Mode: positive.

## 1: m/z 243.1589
major, >20%: 71.0494 [C4H7O+]	73.0650 [C4H9O+]	81.0700 [C6H9+]	93.0698 [C7H9+]	95.0855 [C7H11+]	97.0648 [C6H9O+]	99.0804 [C6H11O+]	137.1324 [C10H17+]	147.1167 [C11H15+ (loss of C2H8O4)]	165.1274 [C11H17O+ (loss of C2H6O3)]	183.1019 [C10H15O3+ (loss of C3H8O)]	183.1379 [C11H19O2+ (loss of C2H4O2)]	198.1851
moderate, 5-20%: 55.0547 [C4H7+]	67.0545 [C5H7+]	85.0648 [C5H9O+]	99.0440 [C5H7O2+]	101.0597 [C5H9O2+]	105.0698 [C8H9+]	107.0855 [C8H11+]	109.1011 [C8H13+]	111.0804 [C7H11O+]	119.0857 [C9H11+]	121.1011 [C9H13+]	123.0803 [C8H11O+]	189.0910	207.1380 [C13H19O2+ (loss of 2 H2O)]	225.1120
Assignment: C13H23O4+; most likely C13H22O4 as [M+H]+. No structure assigned. Eluted at 2.3 min.

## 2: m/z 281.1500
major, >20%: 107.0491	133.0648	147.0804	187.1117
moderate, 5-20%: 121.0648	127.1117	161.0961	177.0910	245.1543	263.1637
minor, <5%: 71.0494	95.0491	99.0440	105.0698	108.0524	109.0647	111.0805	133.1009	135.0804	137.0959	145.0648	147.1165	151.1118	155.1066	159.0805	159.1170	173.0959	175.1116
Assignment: By mass alone: 127.1117 C8H15O+, 121.0648 C8H9O+, 107.0491 C7H7O+. Ranked ion formulas (unconfirmed): C14H21N2O4+ (92% of fragment height). Eluted at 2.4 min.

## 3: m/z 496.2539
major, >20%: 107.0491 [C7H7O+]	187.1118 [C13H15O+]
moderate, 5-20%: 133.0648 [C9H9O+]	147.0805 [C10H11O+]	161.0962 [C11H13O+]	281.1533
minor, <5%: 85.0285	89.0598	108.0524	121.0648	134.0684	145.0648	149.0963	151.0389	173.0962	181.0496	188.1149	282.1572	299.1634	447.3461
Assignment: [M+NH4]+ of C25H34O9; a weak lead is OCC1OC(OC(CCc2ccc(O)cc2)CC(O)CCc2ccc(O)cc2)C(O)C(O)C1O or something close to it. Eluted at 2.4 min.
Ranked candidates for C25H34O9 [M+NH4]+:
  OCC1OC(OC(CCc2ccc(O)cc2)CC(O)CCc2ccc(O)cc2)C(O)C(O)C1O, p=0.52
  OCC1OC(OC(CCc2ccc(O)cc2)C(O)CCCc2ccc(O)cc2)C(O)C(O)C1O, p=0.06
  other, p=0.42

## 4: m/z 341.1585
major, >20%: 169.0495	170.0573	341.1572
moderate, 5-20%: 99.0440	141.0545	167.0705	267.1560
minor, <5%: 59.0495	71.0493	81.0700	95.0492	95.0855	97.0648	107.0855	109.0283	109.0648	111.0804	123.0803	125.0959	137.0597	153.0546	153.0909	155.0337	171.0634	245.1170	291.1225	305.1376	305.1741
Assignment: By mass alone: 141.0545 C7H9O3+, 99.0440 C5H7O2+. Ranked ion formulas (unconfirmed): C17H25O7+ (91% of fragment height). Eluted at 2.4 min.

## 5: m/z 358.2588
major, >20%: 74.0602	93.0698 [C7H9+]	95.0491 [C6H7O+]	95.0855 [C7H11+]	97.0648 [C6H9O+]	99.0440 [C5H7O2+]	107.0855 [C8H11+]	109.0649 [C7H9O+]	111.0804 [C7H11O+]	119.0857 [C9H11+]	123.0804 [C8H11O+]	125.0596 [C7H9O2+]	125.0960 [C8H13O+]	127.0751 [C7H11O2+]	135.0805 [C9H11O+]	137.0596 [C8H9O2+]	137.0962 [C9H13O+]	153.0909 [C9H13O2+]	165.0910 [C10H13O2+]	167.1068 [C10H15O2+]	183.1018 [C10H15O3+]	186.1488 [C10H20NO2+]	211.1323 [C12H19O3+]	259.1687 [C17H23O2+ (loss of C2H13NO3)]	277.1791 [C17H25O3+ (loss of C2H11NO2)]	295.1890 [C17H27O4+ (loss of C2H9NO)]	305.1748	358.2596 [C19H36NO5+ (precursor)]
Assignment: Best ion formula, uncertain: C19H36NO5+. A better scan would help confirm this. Eluted at 2.4 min.

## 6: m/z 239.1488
major, >20%: 89.0597 [C4H9O2+]	133.0859 [C6H13O3+]
moderate, 5-20%: 73.0287 [C3H5O2+]	81.0700 [C6H9+]	95.0491 [C6H7O+]	95.0855 [C7H11+]	99.0440 [C5H7O2+]	101.0596 [C5H9O2+]	105.0698 [C8H9+]	109.0284 [C6H5O2+]	109.0648 [C7H9O+]	111.0804 [C7H11O+]	119.0856 [C9H11+]	123.0806 [C8H11O+]	133.1007	147.1169	153.0910 [C9H13O2+ (loss of CH10O4)]	175.1112	195.1226 [C8H19O5+ (loss of C2H4O)]	203.1066	221.1171	239.1490 [C10H23O6+ (precursor)]
minor, <5%: 93.0700 [C7H9+]	107.0855 [C8H11+]	109.1012	135.0803 [C9H11O+]	140.0467	179.1068
Assignment: Likely pentaethylene glycol, OCCOCCOCCOCCOCCO (C10H22O6, [M+H]+). Eluted at 2.4 min.
Ranked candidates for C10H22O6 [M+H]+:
  pentaethylene glycol, OCCOCCOCCOCCOCCO, p=0.76
  other, p=0.24

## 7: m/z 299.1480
major, >20%: 71.0494 [C4H7O+]	99.0440 [C5H7O2+]	133.1011 [C10H13+]	299.1478 [C15H23O6+ (precursor)]
moderate, 5-20%: 81.0700 [C6H9+]	83.0856 [C6H11+]	87.0441 [C4H7O2+]	89.0598 [C4H9O2+]	93.0699 [C7H9+]	95.0492 [C6H7O+]	99.0804 [C6H11O+]	105.0698 [C8H9+]	107.0491 [C7H7O+]	109.0648 [C7H9O+]	111.0804 [C7H11O+]	119.0856 [C9H11+]	123.0803 [C8H11O+]	125.0597 [C7H9O2+]	127.1117 [C8H15O+]	151.1118 [C10H15O+]	155.1067 [C9H15O2+]	161.0962 [C11H13O+]	179.1067 [C11H15O2+]	189.0908 [C12H13O2+]	225.1122 [C12H17O4+ (loss of C3H6O2)]	238.0944	263.1638	267.0883
Assignment: C15H23O6+; most likely C15H22O6 as [M+H]+. No structure assigned. A better scan would help confirm this. Eluted at 2.4 min.

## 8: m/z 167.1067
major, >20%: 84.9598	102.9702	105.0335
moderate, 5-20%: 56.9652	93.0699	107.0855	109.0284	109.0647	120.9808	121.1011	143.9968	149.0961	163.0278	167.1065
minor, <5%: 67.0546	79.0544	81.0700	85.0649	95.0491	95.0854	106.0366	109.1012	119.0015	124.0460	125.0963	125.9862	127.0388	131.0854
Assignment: C10H15O2+; most likely C10H14O2 as [M+H]+. No structure assigned. Some main peaks are unassigned, so the spectrum may be mixed. Eluted at 2.5 min.

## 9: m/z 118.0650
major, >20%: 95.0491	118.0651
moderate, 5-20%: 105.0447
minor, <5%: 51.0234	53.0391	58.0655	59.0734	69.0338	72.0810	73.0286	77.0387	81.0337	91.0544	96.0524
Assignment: Best ion formula, uncertain: C8H8N+. Eluted at 2.5 min.

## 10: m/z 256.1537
major, >20%: 81.0700 [C6H9+]	89.0597 [C4H9O2+]	93.0698 [C7H9+]	95.0491 [C6H7O+]	95.0854 [C7H11+]	99.0439 [C5H7O2+]	101.0596 [C5H9O2+]	105.0335 [C7H5O+]	109.0647 [C7H9O+]	111.0803 [C7H11O+]	119.0854 [C9H11+]	123.0804 [C8H11O+]	133.0860 [C6H13O3+]	133.1010 [C10H13+]	141.0910 [C8H13O2+]	149.0597	159.0807 [C11H11O+ (loss of C2H11NO3)]	179.1067 [C11H15O2+ (loss of C2H7NO2)]	203.1065 [C13H15O2+ (loss of 2 H2O + NH3)]	221.1173 [C13H17O3+ (loss of H2O + NH3)]	239.1274 [C13H19O4+ (loss of NH3)]	239.1490
moderate, 5-20%: 107.0855 [C8H11+]	109.1013 [C8H13+]	125.0959 [C8H13O+]	137.0598 [C8H9O2+]	139.0754 [C8H11O2+]	151.1117 [C10H15O+]
Assignment: C13H22NO4+; most likely C13H18O4 as [M+NH4]+. No structure assigned. A better scan would help confirm this. Eluted at 2.5 min.

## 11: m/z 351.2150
major, >20%: 351.2146 [C20H31O5+ (precursor)]
moderate, 5-20%: 333.2032
minor, <5%: 81.0700 [C6H9+]	85.0649 [C5H9O+]	87.0441 [C4H7O2+]	93.0699 [C7H9+]	95.0491 [C6H7O+]	95.0855 [C7H11+]	97.0648 [C6H9O+]	99.0441 [C5H7O2+]	105.0335 [C7H5O+]	107.0855 [C8H11+]	109.0648 [C7H9O+]	111.0805 [C7H11O+]	119.0857 [C9H11+]	121.1012 [C9H13+]	123.0804 [C8H11O+]	125.0958 [C8H13O+]	127.0757 [C7H11O2+]	135.0803 [C9H11O+]	145.1013 [C11H13+]	149.0962 [C10H13O+]	167.0682	207.1357	251.1250	293.1713	315.1957 [C20H27O3+ (loss of 2 H2O)]	334.2054
Assignment: The ion is C20H31O5+. A better scan would help confirm this. Eluted at 2.5 min.

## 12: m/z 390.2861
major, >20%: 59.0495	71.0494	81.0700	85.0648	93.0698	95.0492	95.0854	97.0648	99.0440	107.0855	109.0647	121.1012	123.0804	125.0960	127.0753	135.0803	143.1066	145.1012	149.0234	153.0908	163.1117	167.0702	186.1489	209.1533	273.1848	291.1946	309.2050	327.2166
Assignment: By mass alone: 163.1117 C11H15O+, 145.1012 C11H13+, 143.1066 C8H15O2+, 135.0803 C9H11O+, 127.0753 C7H11O2+, 125.0960 C8H13O+, 123.0804 C8H11O+, 121.1012 C9H13+, 109.0647 C7H9O+, 107.0855 C8H11+, 99.0440 C5H7O2+, 97.0648 C6H9O+, 95.0854 C7H11+, 95.0492 C6H7O+, 93.0698 C7H9+, 85.0648 C5H9O+, 81.0700 C6H9+, 71.0494 C4H7O+, 59.0495 C3H7O+. Ranked ion formulas (unconfirmed): C20H40NO6+ (100% of fragment height). Eluted at 2.5 min.

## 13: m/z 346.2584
major, >20%: 59.0495 [C3H7O+]	71.0494 [C4H7O+]	93.0699 [C7H9+]	95.0855 [C7H11+]	99.0440 [C5H7O2+]	107.0855 [C8H11+]	109.0648 [C7H9O+]	119.0855 [C9H11+]	125.0960 [C8H13O+]	127.0753 [C7H11O2+]	133.1012 [C10H13+]	135.0804 [C9H11O+]	143.1067 [C8H15O2+]	147.1167 [C11H15+]	149.0961 [C10H13O+]	153.0910 [C9H13O2+]	155.1066 [C9H15O2+]	167.1067 [C10H15O2+]	171.1166 [C13H15+]	175.1480 [C13H19+]	193.1586	211.1327	257.1897 [C18H25O+ (loss of H11NO4)]	275.2012 [C18H27O2+ (loss of H9NO3)]	293.1755	293.2118 [C18H29O3+ (loss of 2 H2O + NH3)]	311.1855	311.2223 [C18H31O4+ (loss of H2O + NH3)]
Assignment: Best ion formula, uncertain: C18H36NO5+. Eluted at 2.5 min.

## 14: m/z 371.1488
major, >20%: 89.0597	133.0859	167.0703 [C9H11O3+]	175.0753 [C11H11O2+]	187.0753 [C12H11O2+]	229.0746	247.0852	353.2477
moderate, 5-20%: 81.0700 [C6H9+]	93.0699 [C7H9+]	95.0855 [C7H11+]	97.0648 [C6H9O+]	99.0440 [C5H7O2+]	105.0698 [C8H9+]	107.0491 [C7H7O+]	107.0855 [C8H11+]	109.0648 [C7H9O+]	111.0803 [C7H11O+]	125.0962 [C8H13O+]	145.1011 [C11H13+]	159.1169 [C12H15+]	161.0599 [C10H9O2+]	177.1126	191.0698 [C11H11O3+]	219.0650 [C12H11O4+]	281.1165 [C18H17O3+ (loss of C3H6O3)]	309.1110 [C19H17O4+ (loss of C2H6O2)]	341.1383 [C20H21O5+ (loss of CH2O)]
Assignment: C21H23O6+; most likely C21H22O6 as [M+H]+. No structure assigned. Eluted at 2.5 min.

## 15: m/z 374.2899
major, >20%: 93.0698 [C7H9+]	95.0855 [C7H11+]	99.0440 [C5H7O2+]	107.0855 [C8H11+]	109.0648 [C7H9O+]	109.1011 [C8H13+]	119.0855 [C9H11+]	123.0803 [C8H11O+]	125.0961 [C8H13O+]	127.0752 [C7H11O2+]	133.1011 [C10H13+]	135.0803 [C9H11O+]	135.1168 [C10H15+]	143.1066 [C8H15O2+]	147.1168 [C11H15+]	149.0962 [C10H13O+]	153.0910 [C9H13O2+]	155.1067 [C9H15O2+]	175.1481 [C13H19+]	183.1019 [C10H15O3+]	193.1223 [C12H17O2+]	193.1586 [C13H21O+]	211.1328	257.1895 [C18H25O+]	275.1999 [C18H27O2+ (loss of C2H13NO3)]	293.2100 [C18H29O3+ (loss of C2H11NO2)]
moderate, 5-20%: 141.0910 [C8H13O2+]	165.1273 [C11H17O+]
Assignment: Best ion formula, uncertain: C20H40NO5+. A better scan would help confirm this. Eluted at 2.5 min.

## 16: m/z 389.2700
major, >20%: 59.0496 [C3H7O+]	81.0700 [C6H9+]	85.0648 [C5H9O+]	89.0597	93.0698 [C7H9+]	95.0854 [C7H11+]	99.0440 [C5H7O2+]	105.0699 [C8H9+]	107.0855 [C8H11+]	109.0647 [C7H9O+]	109.1011 [C8H13+]	111.0804 [C7H11O+]	119.0855 [C9H11+]	121.1010 [C9H13+]	123.0803 [C8H11O+]	125.0960 [C8H13O+]	127.0753 [C7H11O2+]	133.0859	133.1009 [C10H13+]	143.1066 [C8H15O2+]	145.1013 [C11H13+]	147.1168 [C11H15+]	157.1013 [C12H13+]	159.1169 [C12H15+]	335.2356 [C24H31O+ (loss of 3 H2O)]	353.2474 [C24H33O2+ (loss of 2 H2O)]	371.2593 [C24H35O3+ (loss of H2O)]	389.2718 [C24H37O4+ (precursor)]
Assignment: Best ion formula, uncertain: C24H37O4+. Eluted at 2.5 min.

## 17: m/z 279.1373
major, >20%: 211.0753 [C14H11O2+ (loss of C5H8)]	225.0910 [C15H13O2+ (loss of C4H6)]	237.0909 [C16H13O2+ (loss of C3H6)]	279.1373 [C19H19O2+ (precursor)]
moderate, 5-20%: 107.0491 [C7H7O+]	116.0620	117.0698 [C9H9+]	123.0440 [C7H7O2+]	131.0491 [C9H7O+]	135.0803 [C9H11O+]	145.0647 [C10H9O+]	199.0752 [C13H11O2+ (loss of C6H8)]	223.0755 [C15H11O2+ (loss of C4H8)]	232.1694	238.0953
minor, <5%: 79.0544 [C6H7+]	81.0700 [C6H9+]	91.0542 [C7H7+]	105.0699 [C8H9+]	109.0284 [C6H5O2+]	115.0542 [C9H7+]	129.0698 [C10H9+]	132.0570	133.0649 [C9H9O+]	212.0786	219.0809	226.0941	251.1064 [C17H15O2+ (loss of C2H4)]
Assignment: [M+H]+ of C19H18O2; a weak lead is Oc1ccc2cc1Oc1ccc(cc1)CCC=CC=CC2 or something close to it. Eluted at 2.6 min.
Ranked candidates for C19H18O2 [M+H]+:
  Oc1ccc2cc1Oc1ccc(cc1)CCC=CC=CC2, p=0.41
  Oc1ccc2cc1-c1cc(ccc1O)CCC=CC=CC2, p=0.03
  other, p=0.56

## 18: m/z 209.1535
major, >20%: 93.0698 [C7H9+]	99.0440 [C5H7O2+]	99.0803 [C6H11O+]	105.0698 [C8H9+]	109.0647 [C7H9O+]	109.1011 [C8H13+]	133.1010 [C10H13+ (loss of C3H8O2)]	145.1011 [C11H13+ (loss of C2H8O2)]	153.0909 [C9H13O2+ (loss of C4H8)]	163.1116 [C11H15O+ (loss of C2H6O)]	191.1065
moderate, 5-20%: 71.0494 [C4H7O+]	81.0699 [C6H9+]	83.0492 [C5H7O+]	107.0854 [C8H11+]	111.0803 [C7H11O+ (loss of C6H10O)]	119.0854 [C9H11+ (loss of C4H10O2)]	121.0647 [C8H9O+ (loss of C5H12O)]	121.1010 [C9H13+ (loss of C4H8O2)]	127.0752 [C7H11O2+ (loss of C6H10)]	131.0854 [C10H11+ (loss of C3H10O2)]	135.1167 [C10H15+ (loss of C3H6O2)]	147.1167 [C11H15+ (loss of C2H6O2)]	149.0597	151.1116 [C10H15O+ (loss of C3H6O)]	173.1323 [C13H17+ (loss of 2 H2O)]	177.0546	192.1100
Assignment: C13H21O2+; most likely C13H20O2 as [M+H]+. No structure assigned. Eluted at 2.6 min.

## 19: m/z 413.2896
major, >20%: 71.0494 [C4H7O+]	85.0648 [C5H9O+]	95.0855 [C7H11+]	99.0440 [C5H7O2+]	107.0855 [C8H11+]	109.0648 [C7H9O+]	121.1011 [C9H13+]	123.0803 [C8H11O+]	125.0961 [C8H13O+]	127.0753 [C7H11O2+]	127.1117 [C8H15O+]	133.1012 [C10H13+]	155.1065 [C9H15O2+]	165.1275 [C11H17O+]	173.1324 [C13H17+]	189.1273 [C13H17O+]
moderate, 5-20%: 81.0700 [C6H9+]	93.0700 [C7H9+]	99.0803 [C6H11O+]	109.1011 [C8H13+]	119.0854 [C9H11+]	145.1012 [C11H13+]	147.1167 [C11H15+]	149.0961 [C10H13O+]	151.1117 [C10H15O+]	209.1532 [C13H21O2+]	359.2588 [C23H35O3+ (loss of 3 H2O)]	377.2690 [C23H37O4+ (loss of 2 H2O)]
Assignment: Best ion formula, uncertain: C23H41O6+. Eluted at 2.6 min.

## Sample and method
Source given for the study: environmental samples
Acquired on: Q Exactive
Preparation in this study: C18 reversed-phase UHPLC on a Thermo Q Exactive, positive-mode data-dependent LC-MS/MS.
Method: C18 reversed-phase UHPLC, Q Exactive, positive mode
Study: EMP 500 Metabolomics
Tags: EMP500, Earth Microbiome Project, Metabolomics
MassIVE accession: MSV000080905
